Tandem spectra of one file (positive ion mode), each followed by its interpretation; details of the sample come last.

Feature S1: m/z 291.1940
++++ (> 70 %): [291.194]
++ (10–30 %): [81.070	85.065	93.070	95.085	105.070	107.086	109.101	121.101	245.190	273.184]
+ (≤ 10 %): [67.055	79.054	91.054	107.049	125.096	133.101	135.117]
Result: Neutral losses: H2O to 273.184. Fragments with one fitting formula: 135.117 C10H15+, 133.101 C10H13+, 125.096 C8H13O+, 121.101 C9H13+, 109.101 C8H13+, 107.086 C8H11+, 107.049 C7H7O+, 105.070 C8H9+, 95.085 C7H11+, 93.070 C7H9+, 91.054 C7H7+, 85.065 C5H9O+, 81.070 C6H9+, 79.054 C6H7+, 67.055 C5H7+. Commonly read as 91.054 (benzyl or tropylium), though other structures fit. Elutes at 5.6 min.

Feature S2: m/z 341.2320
++++ (> 70 %): [237.110	249.185 [C16H25O2+ (C3H8O3 lost)]	267.196 [C16H27O3+ (C3H6O2 lost)]]
+++ (30–70 %): [67.055 [C5H7+]	81.070 [C6H9+]	85.065 [C5H9O+]	95.086 [C7H11+]	137.096 [C9H13O+]	227.089]
++ (10–30 %): [57.070 [C4H9+]	95.049 [C6H7O+]	119.086 [C9H11+]	121.101 [C9H13+]	123.080 [C8H11O+]	141.091 [C8H13O2+]	145.101 [C11H13+]	147.117 [C11H15+]	223.094]
Result: Best ion formula, uncertain: C19H33O5+. Elutes at 4.5 min.

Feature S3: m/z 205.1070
++++ (> 70 %): [59.050	87.044	101.060]
+++ (30–70 %): [119.070]
++ (10–30 %): [69.034	105.055	113.963	145.101]
+ (≤ 10 %): [93.070	105.070	107.086	119.085	121.065	121.101	131.085	131.974	159.117	187.112]
Result: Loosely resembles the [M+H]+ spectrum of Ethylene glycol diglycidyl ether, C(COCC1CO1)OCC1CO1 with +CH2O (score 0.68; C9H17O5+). Formula candidates: C9H17O5+ (63% of fragment height). If right, neutral C9H16O5, [M+H]+. If C9H17O5+: peaks explained: 121.065 C8H9O+, 119.070 C5H11O3+, 107.086 C8H11+, 105.070 C8H9+, 105.055 C4H9O3+, 101.060 C5H9O2+, 93.070 C7H9+, 87.044 C4H7O2+, 69.034 C4H5O+, 59.050 C3H7O+. Neutral losses: C6H10O4 to 59.050. Elutes at 4.4 min.

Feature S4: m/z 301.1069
++++ (> 70 %): [197.044 [C9H9O5+]]
++ (10–30 %): [182.021 [C8H6O5+•]	301.107 [precursor]]
+ (≤ 10 %): [81.070	95.085	107.085	109.101	117.070	119.085	121.101	131.049 [C9H7O+]	131.085	133.101	147.117	159.117	173.132	200.031	255.210]
Result: [M+H]+ of C17H16O5; a weak lead is COc1cc(O)c(O)c(OC)c1C(=O)C=Cc1ccccc1 or something close to it. Elutes at 5.7 min.

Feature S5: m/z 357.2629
++++ (> 70 %): [67.055 [C5H7+]	81.070 [C6H9+]	95.085 [C7H11+]]
+++ (30–70 %): [93.070 [C7H9+]	107.085 [C8H11+]	109.101 [C8H13+]	123.117 [C9H15+]	339.194]
++ (10–30 %): [79.054 [C6H7+]	80.039	85.065 [C5H9O+]	105.070 [C8H9+]	111.080 [C7H11O+]	121.102 [C9H13+]	124.076	133.101 [C10H13+]	147.116 [C11H15+]	224.982]
Result: C20H37O5+; most likely C20H36O5 as [M+H]+. No structure assigned. Elutes at 4.9 min.

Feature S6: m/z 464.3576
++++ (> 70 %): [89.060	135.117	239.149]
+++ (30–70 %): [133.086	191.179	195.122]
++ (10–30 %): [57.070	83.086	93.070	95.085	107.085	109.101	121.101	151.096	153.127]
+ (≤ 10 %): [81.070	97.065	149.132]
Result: Formula candidates: C24H50NO7+ (100% of fragment height). If right, neutral C24H46O7, [M+NH4]+. If C24H50NO7+: fragments: 239.149 C10H23O6+, 195.122 C8H19O5+, 191.179 C14H23+, 153.127 C10H17O+, 151.096 C6H15O4+, 149.132 C11H17+, 135.117 C10H15+, 121.101 C9H13+, 109.101 C8H13+, 107.085 C8H11+, 97.065 C6H9O+, 95.085 C7H11+, 93.070 C7H9+, 83.086 C6H11+, 81.070 C6H9+, 57.070 C4H9+. Elutes at 5.6 min.

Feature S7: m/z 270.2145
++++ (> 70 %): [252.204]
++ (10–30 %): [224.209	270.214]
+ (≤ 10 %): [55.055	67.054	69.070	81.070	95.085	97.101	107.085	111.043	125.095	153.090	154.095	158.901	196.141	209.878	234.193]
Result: Neutral losses: H2O to 252.204, CH2O2 to 224.209. Fragments with one fitting formula: 69.070 C5H9+. Elutes at 6.5 min.

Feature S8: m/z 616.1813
++++ (> 70 %): [153.018 [C7H5O4+]]
+++ (30–70 %): [121.065 [C8H9O+]	164.071 [C9H10NO2+]]
++ (10–30 %): [147.044 [C9H7O2+]	150.067 [C9H10O2+•]	177.055 [C10H9O3+]	311.055 [C17H11O6+]	314.138 [C18H20NO4+]	407.112 [C23H19O7+]	435.107 [C24H19O8+]]
+ (≤ 10 %): [93.070 [C7H9+]	149.023 [C8H5O3+]	149.060 [C9H9O2+]	167.033	195.029 [C9H7O5+]	257.045 [C14H9O5+]	283.059 [C16H11O5+]	379.116]
Result: Best ion formula, uncertain: C33H30NO11+. Elutes at 4.6 min.

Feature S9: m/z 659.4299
++++ (> 70 %): [109.101 [C8H13+]]
++ (10–30 %): [67.054 [C5H7+]	147.081 [C10H11O+]]
+ (≤ 10 %): [69.070 [C5H9+]	78.909	107.086 [C8H11+]	121.101 [C9H13+]	135.080 [C9H11O+]	137.096 [C9H13O+]	157.101 [C12H13+]	161.097 [C11H13O+]	173.096 [C12H13O+]	173.132 [C13H17+]	183.117 [C14H15+]	199.148 [C15H19+]	249.291	393.097	526.373]
Result: Likely Fucoxanthin, CC(=O)OC1CC(C)(C)C(=C=CC(C)=CC=CC(C)=CC=CC=C(C)C=CC=C(C)C(=O)CC23OC2(C)CC(O)CC3(C)C)C(C)(O)C1 (C42H58O6, [M+H]+). Likely class: Prenol lipids. Elutes at 7.9 min.
Possible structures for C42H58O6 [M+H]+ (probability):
- Fucoxanthin, CC(=O)OC1CC(C)(C)C(=C=CC(C)=CC=CC(C)=CC=CC=C(C)C=CC=C(C)C(=O)CC23OC2(C)CC(O)CC3(C)C)C(C)(O)C1: 81%
- CC(=O)OC1CC(O)C(=C=C(C)C(C)=CC=CC(C)=CC=CC=C(C)C=CC=C(C)C(=O)CC23OC2(C)CC(O)CC3(C)C)C(C)(C)C1: 6%
- not listed: 13%

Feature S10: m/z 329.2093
++++ (> 70 %): [329.209 [precursor]]
++ (10–30 %): [93.070 [C7H9+]]
+ (≤ 10 %): [61.059	81.070 [C6H9+]	109.065 [C7H9O+]	131.085 [C10H11+]]
Result: Best ion formula, uncertain: C19H30NaO3+. Another ion of the same compound would help confirm this. Elutes at 4.8 min.

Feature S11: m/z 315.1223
++++ (> 70 %): [211.060 [C10H11O5+]	315.122 [precursor]]
+++ (30–70 %): [121.028 [C7H5O2+]]
++ (10–30 %): [105.070 [C8H9+]	107.085 [C8H11+]	109.065 [C7H9O+]	121.101 [C9H13+]	131.049 [C9H7O+]	131.085 [C10H11+]	145.102 [C11H13+]	147.080 [C10H11O+]	149.096 [C10H13O+]	161.096 [C11H13O+]	187.111 [C13H15O+]	196.037 [C9H8O5+•]	214.047	255.175	297.185]
Result: C18H19O5+; most likely C18H18O5 as [M+H]+. No structure assigned. Elutes at 4.7 min.

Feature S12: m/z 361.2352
++++ (> 70 %): [83.049 [C5H7O+]]
+++ (30–70 %): [55.055 [C4H7+]]
++ (10–30 %): [361.235 [precursor]]
+ (≤ 10 %): [79.054	81.070	95.086	105.070	119.086	121.065 [C8H9O+]	143.086 [C11H11+]	154.078	159.116	169.101 [C13H13+]	173.096	185.096	197.095	215.107	261.112]
Result: Best ion formula, uncertain: C20H34NaO4+. Another ion of the same compound would help confirm this. Elutes at 5.5 min.

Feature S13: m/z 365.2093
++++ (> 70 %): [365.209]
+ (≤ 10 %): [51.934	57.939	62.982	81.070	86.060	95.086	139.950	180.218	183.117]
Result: The ion is C22H30NaO3+. Another ion of the same compound would help confirm this. Elutes at 6.7 min.

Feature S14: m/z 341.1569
++++ (> 70 %): [341.158 [precursor]]
+++ (30–70 %): [223.094 [C10H16NaO4+]]
++ (10–30 %): [95.086 [C7H11+]	151.112 [C10H15O+]	227.089 [C9H16NaO5+]	249.185]
+ (≤ 10 %): [67.055 [C5H7+]	86.060	93.070 [C7H9+]	99.080 [C6H11O+]	107.085 [C8H11+]	109.101 [C8H13+]	119.086 [C9H11+]	137.060 [C8H9O2+]	143.085 [C11H11+]	145.101 [C11H13+]	241.104 [C10H18NaO5+]	267.196]
Result: C15H26NaO7+; most likely C15H26O7 as [M+Na]+. No structure assigned. A better scan would help confirm this. Elutes at 4.6 min.

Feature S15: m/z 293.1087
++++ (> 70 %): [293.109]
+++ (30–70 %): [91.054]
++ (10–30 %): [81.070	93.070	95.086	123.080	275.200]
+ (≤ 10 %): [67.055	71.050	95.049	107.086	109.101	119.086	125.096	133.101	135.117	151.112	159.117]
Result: Fragments with one fitting formula: 123.080 C8H11O+, 95.049 C6H7O+, 93.070 C7H9+, 91.054 C7H7+, 81.070 C6H9+, 67.055 C5H7+. Commonly read as 91.054 (benzyl or tropylium), though other structures fit. Elutes at 4.9 min.

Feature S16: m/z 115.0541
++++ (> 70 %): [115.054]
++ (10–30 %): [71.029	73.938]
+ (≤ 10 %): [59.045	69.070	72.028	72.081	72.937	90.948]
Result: No annotation. Elutes at 7.4 min.

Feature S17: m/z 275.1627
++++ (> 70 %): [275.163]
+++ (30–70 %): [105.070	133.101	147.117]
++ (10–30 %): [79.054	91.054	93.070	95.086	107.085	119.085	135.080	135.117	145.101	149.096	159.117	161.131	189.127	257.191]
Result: Fragments with one fitting formula: 159.117 C12H15+, 149.096 C10H13O+, 147.117 C11H15+, 145.101 C11H13+, 135.117 C10H15+, 135.080 C9H11O+, 133.101 C10H13+, 119.085 C9H11+, 107.085 C8H11+, 105.070 C8H9+, 95.086 C7H11+, 93.070 C7H9+, 91.054 C7H7+, 79.054 C6H7+. Commonly read as 91.054 (benzyl or tropylium), though other structures fit. Elutes at 4.5 min.

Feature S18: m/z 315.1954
++++ (> 70 %): [315.195 [precursor]]
+++ (30–70 %): [121.101 [C9H13+]	161.096 [C11H13O+]	211.060]
++ (10–30 %): [95.085 [C7H11+]	105.070 [C8H9+]	109.065 [C7H9O+]	109.101 [C8H13+]	119.086 [C9H11+]	139.111 [C9H15O+]	147.080 [C10H11O+]	147.117 [C11H15+]	149.096 [C10H13O+]	159.117 [C12H15+]	187.112 [C13H15O+]	229.035	269.189	297.184 [C20H25O2+ (H2O lost)]]
Result: The ion is C20H27O3+. Elutes at 4.7 min.

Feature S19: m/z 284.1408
++++ (> 70 %): [252.115 [C14H19ClNO+ (CH4O lost)]]
++ (10–30 %): [176.143 [C12H18N+]	196.134 [C11H18NO2+ (C4H5Cl lost)]]
+ (≤ 10 %): [68.009	79.113	95.086 [C7H11+]	109.101 [C8H13+]	126.129	167.057	176.130	199.913]
Result: [M+H]+ of C15H22ClNO2; best candidate, uncertain: Metolachlor, CCc1cccc(C)c1N(C(=O)CCl)C(C)COC. Elutes at 5.7 min.
Possible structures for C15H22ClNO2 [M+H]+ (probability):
- Metolachlor, CCc1cccc(C)c1N(C(=O)CCl)C(C)COC: 62%
- not listed: 38%

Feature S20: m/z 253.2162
++++ (> 70 %): [85.101 [C6H13+]	113.096 [C7H13O+]]
+++ (30–70 %): [57.070 [C4H9+]	67.055 [C5H7+]	69.070 [C5H9+]	81.070 [C6H9+]	95.086 [C7H11+]	107.085 [C8H11+]]
++ (10–30 %): [71.086 [C5H11+]	79.054 [C6H7+]	83.086 [C6H11+]	97.101 [C7H13+]	109.101 [C8H13+]	121.101 [C9H13+]	123.117 [C9H15+]	133.101 [C10H13+]	217.195 [C16H25+ (2 H2O lost)]	253.217 [precursor]]
Result: [M+H-H2O]+ of C16H30O3; best candidate, uncertain: 10-keto palmitic acid, CCCCCCC(=O)CCCCCCCCC(=O)O. Likely class: Fatty Acyls. Elutes at 6.5 min.
Possible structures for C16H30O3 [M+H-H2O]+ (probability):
- 10-keto palmitic acid, CCCCCCC(=O)CCCCCCCCC(=O)O: 58%
- not listed: 42%

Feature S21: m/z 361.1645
++++ (> 70 %): [83.049 [C5H7O+]]
+++ (30–70 %): [55.055 [C4H7+]]
+ (≤ 10 %): [69.034	81.070	93.070	95.085	105.070	121.065	143.085	169.101 [C13H13+]	171.080	173.096	185.096	197.096 [C14H13O+]	215.107	243.101	261.112 [C15H17O4+]	343.225]
Result: C20H25O6+; most likely C20H24O6 as [M+H]+. No structure assigned. Likely class: Prenol lipids. Elutes at 5.5 min.

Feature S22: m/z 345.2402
++++ (> 70 %): [345.240 [precursor]]
+++ (30–70 %): [105.000]
++ (10–30 %): [57.070 [C4H9+]	71.086 [C5H11+]	85.101 [C6H13+]	95.085 [C7H11+]]
+ (≤ 10 %): [50.073	55.018 [C3H3O+]	83.085 [C6H11+]	97.101 [C7H13+]	109.101 [C8H13+]	121.101 [C9H13+]	123.117 [C9H15+]	147.116	149.132 [C11H17+]	212.890	213.929	334.168]
Result: C20H34NaO3+; most likely C20H34O3 as [M+Na]+. No structure assigned. A better scan would help confirm this. Elutes at 7.2 min.

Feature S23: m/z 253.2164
++++ (> 70 %): [95.085 [C7H11+]	221.060]
+++ (30–70 %): [55.055 [C4H7+]	57.070 [C4H9+]	67.055 [C5H7+]	69.070 [C5H9+]	81.070 [C6H9+]	83.086 [C6H11+]	97.101 [C7H13+]	107.086 [C8H11+]	109.101 [C8H13+]	133.101 [C10H13+]	193.065	225.091]
++ (10–30 %): [85.101 [C6H13+]	165.070	217.195 [C16H25+ (2 H2O lost)]	238.063]
Result: The ion is C16H29O2+. Likely class: Fatty Acyls. Elutes at 5.1 min.

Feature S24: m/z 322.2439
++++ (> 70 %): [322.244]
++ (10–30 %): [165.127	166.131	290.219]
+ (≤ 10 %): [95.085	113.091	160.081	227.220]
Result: Fragments with one fitting formula: 95.085 C7H11+. Elutes at 7.2 min.

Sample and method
Source given for the study: environmental samples
MS platform: Q Exactive
Study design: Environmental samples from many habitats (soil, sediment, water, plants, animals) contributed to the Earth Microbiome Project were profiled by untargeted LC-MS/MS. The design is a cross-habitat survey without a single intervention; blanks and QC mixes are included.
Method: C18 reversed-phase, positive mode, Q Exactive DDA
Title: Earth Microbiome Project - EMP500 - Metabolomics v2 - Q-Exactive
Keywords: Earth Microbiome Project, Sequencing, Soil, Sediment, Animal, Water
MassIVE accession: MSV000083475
